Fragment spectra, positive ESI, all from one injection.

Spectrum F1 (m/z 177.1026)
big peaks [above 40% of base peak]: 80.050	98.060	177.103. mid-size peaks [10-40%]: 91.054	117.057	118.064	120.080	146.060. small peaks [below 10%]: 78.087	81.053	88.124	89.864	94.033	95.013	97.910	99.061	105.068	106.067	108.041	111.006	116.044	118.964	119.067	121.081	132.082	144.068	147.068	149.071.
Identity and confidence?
Fragment formulas: 98.060 C5H8NO+, 80.050 C5H6N+. [M+H]+ of C10H12N2O, probably cotinine, CN1C(=O)CCC1c1cccnc1. tR 0.4 min.
Ranked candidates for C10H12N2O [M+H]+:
- cotinine, CN1C(=O)CCC1c1cccnc1 83%
- not listed 17%

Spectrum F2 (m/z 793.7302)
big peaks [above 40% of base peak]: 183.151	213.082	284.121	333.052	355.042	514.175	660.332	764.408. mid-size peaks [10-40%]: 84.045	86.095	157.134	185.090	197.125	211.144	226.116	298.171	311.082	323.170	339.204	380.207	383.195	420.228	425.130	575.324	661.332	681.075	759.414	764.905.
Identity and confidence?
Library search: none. Formula: undetermined. Low-mass fragments fit 86.095 C5H12N+, 84.045 C4H6NO+. Commonly read as 86.095 (leucine or isoleucine immonium), 84.045 (glutamate or glutamine fragment), though other structures fit. tR 4.1 min.

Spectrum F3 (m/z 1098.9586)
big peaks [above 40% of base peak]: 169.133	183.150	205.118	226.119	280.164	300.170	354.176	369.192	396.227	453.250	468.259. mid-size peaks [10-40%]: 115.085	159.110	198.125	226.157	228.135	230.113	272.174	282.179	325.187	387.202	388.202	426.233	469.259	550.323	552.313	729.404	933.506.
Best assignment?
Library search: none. Formula: undetermined. Low-mass fragments fit 115.085 C5H11N2O+. tR 4.6 min.

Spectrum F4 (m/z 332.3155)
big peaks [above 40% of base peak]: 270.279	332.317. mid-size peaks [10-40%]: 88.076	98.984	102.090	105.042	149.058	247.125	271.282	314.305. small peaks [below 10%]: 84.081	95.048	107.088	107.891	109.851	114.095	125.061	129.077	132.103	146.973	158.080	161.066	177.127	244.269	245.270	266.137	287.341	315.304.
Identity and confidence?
Ion formula probably C19H42NO3+. tR 5.7 min.

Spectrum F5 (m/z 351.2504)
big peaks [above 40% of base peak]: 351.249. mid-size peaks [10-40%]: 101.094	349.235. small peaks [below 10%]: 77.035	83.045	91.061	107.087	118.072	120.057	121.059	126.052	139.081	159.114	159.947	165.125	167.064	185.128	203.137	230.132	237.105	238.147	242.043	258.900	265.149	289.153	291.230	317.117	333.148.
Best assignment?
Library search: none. Formula: undetermined. Precursor loses C2H4O2 to 291.230. Low-mass fragments fit 107.087 C8H11+. tR 6.9 min.

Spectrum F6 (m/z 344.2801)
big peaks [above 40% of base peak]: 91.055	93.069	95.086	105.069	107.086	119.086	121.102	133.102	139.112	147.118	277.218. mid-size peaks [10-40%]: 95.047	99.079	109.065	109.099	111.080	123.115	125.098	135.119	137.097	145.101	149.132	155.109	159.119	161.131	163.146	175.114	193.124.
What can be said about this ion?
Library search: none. Tentative formulas, best first: C19H38NO4+ (87% of fragment height). Low-mass fragments fit 135.119 C10H15+, 133.102 C10H13+, 121.102 C9H13+, 119.086 C9H11+, 91.055 C7H7+. Commonly read as 91.055 (benzyl or tropylium), though other structures fit. tR 6.9 min.

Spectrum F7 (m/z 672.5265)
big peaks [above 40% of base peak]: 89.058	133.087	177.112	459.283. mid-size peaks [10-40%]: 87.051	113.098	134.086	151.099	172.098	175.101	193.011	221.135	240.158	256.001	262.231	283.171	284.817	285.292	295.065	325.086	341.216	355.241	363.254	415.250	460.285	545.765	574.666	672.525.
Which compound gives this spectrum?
Ion formula probably C34H74NO11+. tR 8.0 min.
Ranked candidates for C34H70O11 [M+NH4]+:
- CCCCCCCCCCCCCCOCCOCCOCCOCCOCCOCCOCCOCCOCCOCCO 23%
- not listed 77%

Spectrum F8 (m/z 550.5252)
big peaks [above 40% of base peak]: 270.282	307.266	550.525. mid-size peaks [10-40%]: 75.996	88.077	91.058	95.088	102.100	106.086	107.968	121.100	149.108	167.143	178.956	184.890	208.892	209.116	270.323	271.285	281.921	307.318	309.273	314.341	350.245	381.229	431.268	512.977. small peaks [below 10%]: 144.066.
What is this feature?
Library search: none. Tentative formulas, best first: C35H68NO3+ (44% of fragment height). Low-mass fragments fit 144.066 C6H10NO3+, 106.086 C4H12NO2+, 88.077 C4H10NO+. tR 9.1 min.

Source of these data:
Source: Homo sapiens
MS platform: maXis
Method: RPLC positive mode, maXis impact HD
Material: breast milk
Title: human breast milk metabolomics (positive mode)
